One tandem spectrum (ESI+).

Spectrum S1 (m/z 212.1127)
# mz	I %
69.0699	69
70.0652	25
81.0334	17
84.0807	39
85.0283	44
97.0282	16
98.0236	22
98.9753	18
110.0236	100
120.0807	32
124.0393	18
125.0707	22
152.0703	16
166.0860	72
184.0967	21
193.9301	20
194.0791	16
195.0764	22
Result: Ion formula probably C7H18NO6+. tR 0.7 min.
Peaks:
  69.0699 C5H9+
  70.0652 C4H8N+
  81.0334 C5H5O+
  84.0807 C5H10N+
  85.0283 C4H5O2+
  97.0282 C5H5O2+
  98.0236 C4H4NO2+
  110.0236 C5H4NO2+
  124.0393 C6H6NO2+ (loss of CH12O4)
Chance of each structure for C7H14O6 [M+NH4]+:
  18% Methyl beta-galactoside, COC1OC(CO)C(O)C(O)C1O
  82% not listed

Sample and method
Source: Mus musculus
Mass spectrometer: Q Exactive
Material: stomach tissue
Method: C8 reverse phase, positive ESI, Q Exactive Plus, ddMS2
Project: Mice GIMap Stomach Positive
Accession: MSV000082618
